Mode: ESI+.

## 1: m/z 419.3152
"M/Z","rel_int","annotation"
"57.0735","5",""
"71.0876","13",""
"85.1022","5","C6H13+"
"88.1153","5",""
"127.1495","8","C9H19+"
"149.0233","61","C8H5O3+"
"167.0329","3","C8H7O4+"
"270.9852","3",""
"275.1626","12","C17H23O3+"
"293.1723","10","C17H25O4+"
"298.9277","8",""
"314.9573","4",""
"358.9575","2",""
"419.3162","100","precursor"
What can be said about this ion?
Likely Diisononyl phthalate, CC(C)CCCCCCOC(=O)c1ccccc1C(=O)OCCCCCCC(C)C or a close isomer (C26H42O4, [M+H]+). Likely class: Benzene and substituted derivatives. Eluted at 262 s.
Ranked candidates for C26H42O4 [M+H]+: Diisononyl phthalate, CC(C)CCCCCCOC(=O)c1ccccc1C(=O)OCCCCCCC(C)C, p=0.75; Bis(3,5,5-trimethylhexyl) phthalate, CC(CCOC(=O)c1ccccc1C(=O)OCCC(C)CC(C)(C)C)CC(C)(C)C, p=0.08; none of these, p=0.17

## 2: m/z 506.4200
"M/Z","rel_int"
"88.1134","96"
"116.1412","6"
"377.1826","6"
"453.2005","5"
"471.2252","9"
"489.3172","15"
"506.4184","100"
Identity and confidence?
Low-mass fragments fit 88.1134 C5H14N+. Ranked ion formulas (unconfirmed): C31H56NO4+ 0.26. Eluted at 279 s.

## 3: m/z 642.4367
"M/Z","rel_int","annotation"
"105.0701","12","C8H9+"
"385.2955","6","C22H41O5+"
"505.3508","7","C30H49O6+"
"625.4080","100","C38H57O7+"
"642.4346","49","precursor"
What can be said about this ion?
Tentative composition C38H60NO7+. Eluted at 291 s.
Ranked candidates for C38H56O7 [M+NH4]+: CCCCCCCCCCCCCCCC(=O)OCC(O)C1OC(c2ccc(C)cc2)OC2COC(c3ccc(C)cc3)OC21 (in silico), p=0.10; none of these, p=0.90

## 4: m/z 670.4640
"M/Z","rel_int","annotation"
"119.0856","21","C9H11+"
"239.2371","19","C16H31O+"
"367.2822","4","C22H39O4+"
"385.2952","57","C22H41O5+"
"501.3580","28","C31H49O5+"
"519.3684","85","C31H51O6+"
"653.4411","100","C40H61O7+"
"670.4679","86","precursor"
Which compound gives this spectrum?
Tentative composition C40H64NO7+. Eluted at 303 s.

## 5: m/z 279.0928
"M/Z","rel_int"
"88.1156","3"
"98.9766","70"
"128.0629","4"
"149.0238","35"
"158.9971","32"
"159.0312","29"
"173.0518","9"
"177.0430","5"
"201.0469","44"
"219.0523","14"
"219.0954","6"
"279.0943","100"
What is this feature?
Reads as metal adduct ion. Eluted at 385 s.

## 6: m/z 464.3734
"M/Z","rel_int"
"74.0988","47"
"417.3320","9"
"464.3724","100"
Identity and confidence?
Tentative composition C28H50NO4+. A better scan would help confirm this. Eluted at 386 s.

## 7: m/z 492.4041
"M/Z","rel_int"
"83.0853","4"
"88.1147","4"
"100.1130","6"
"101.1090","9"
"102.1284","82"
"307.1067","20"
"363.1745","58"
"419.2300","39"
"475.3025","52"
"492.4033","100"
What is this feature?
Low-mass fragments fit 102.1284 C6H16N+, 101.1090 C5H13N2+, 100.1130 C6H14N+. Eluted at 386 s.

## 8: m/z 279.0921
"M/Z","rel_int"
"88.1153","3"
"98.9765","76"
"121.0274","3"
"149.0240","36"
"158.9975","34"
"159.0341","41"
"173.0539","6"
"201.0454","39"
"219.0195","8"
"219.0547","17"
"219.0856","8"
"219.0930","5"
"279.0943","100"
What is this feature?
Reads as metal adduct ion. Eluted at 399 s.

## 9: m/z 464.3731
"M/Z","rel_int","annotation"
"74.0980","60","C4H12N+"
"165.0359","5",""
"294.1828","3",""
"381.2082","3",""
"429.0985","7",""
"464.3712","100","precursor"
What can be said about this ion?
Tentative composition C28H50NO4+. Likely class: Steroids and steroid derivatives. A better scan would help confirm this. Eluted at 399 s.

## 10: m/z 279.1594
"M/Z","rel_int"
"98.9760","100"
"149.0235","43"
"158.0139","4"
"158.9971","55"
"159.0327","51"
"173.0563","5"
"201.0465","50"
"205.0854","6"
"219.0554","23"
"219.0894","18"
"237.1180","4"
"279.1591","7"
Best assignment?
Probably not a sample metabolite as such: calcium adduct ion, CaC10H27N2O4+. Eluted at 453 s.

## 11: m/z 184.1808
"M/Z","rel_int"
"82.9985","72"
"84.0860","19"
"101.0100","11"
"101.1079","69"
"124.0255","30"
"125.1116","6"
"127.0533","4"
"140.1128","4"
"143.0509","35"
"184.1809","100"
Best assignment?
Ion formula C10H22N3+; adduct and structure open. This ion alone may not settle the call. Eluted at 460 s.

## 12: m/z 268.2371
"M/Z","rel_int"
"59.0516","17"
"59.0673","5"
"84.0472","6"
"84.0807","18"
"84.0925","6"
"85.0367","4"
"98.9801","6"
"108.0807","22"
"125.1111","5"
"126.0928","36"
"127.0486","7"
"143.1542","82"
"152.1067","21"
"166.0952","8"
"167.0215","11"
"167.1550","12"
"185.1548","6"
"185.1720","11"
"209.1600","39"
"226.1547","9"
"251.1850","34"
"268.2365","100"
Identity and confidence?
Low-mass fragments fit 167.1550 C10H19N2+, 143.1542 C8H19N2+, 126.0928 C7H12NO+, 84.0807 C5H10N+. Possible markers: 84.0807 (lysine or pipecolate immonium). Eluted at 461 s.

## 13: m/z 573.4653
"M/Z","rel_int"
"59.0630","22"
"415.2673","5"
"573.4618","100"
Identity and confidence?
Tentative composition C35H66KO3+. This ion alone may not settle the call. Eluted at 461 s.

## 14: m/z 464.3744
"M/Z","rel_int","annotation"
"74.0978","80","C4H12N+"
"88.1148","7",""
"223.0699","4",""
"321.1903","3",""
"381.2357","5",""
"429.0986","4",""
"447.1074","6",""
"447.1215","7",""
"464.3743","100","precursor"
Annotation?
Tentative composition C28H50NO4+. Likely class: Steroids and steroid derivatives. Eluted at 464 s.

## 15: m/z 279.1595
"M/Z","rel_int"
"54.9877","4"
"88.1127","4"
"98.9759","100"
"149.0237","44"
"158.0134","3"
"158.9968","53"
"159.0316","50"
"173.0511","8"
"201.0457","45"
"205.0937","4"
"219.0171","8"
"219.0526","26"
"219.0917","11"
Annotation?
Probably not a sample metabolite as such: calcium adduct ion, CaC10H27N2O4+. Eluted at 465 s.

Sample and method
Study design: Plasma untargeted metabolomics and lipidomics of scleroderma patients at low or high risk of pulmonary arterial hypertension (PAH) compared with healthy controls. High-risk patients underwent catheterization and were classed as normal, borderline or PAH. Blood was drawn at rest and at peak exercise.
Material: lipid standards
Run type: standard
Method: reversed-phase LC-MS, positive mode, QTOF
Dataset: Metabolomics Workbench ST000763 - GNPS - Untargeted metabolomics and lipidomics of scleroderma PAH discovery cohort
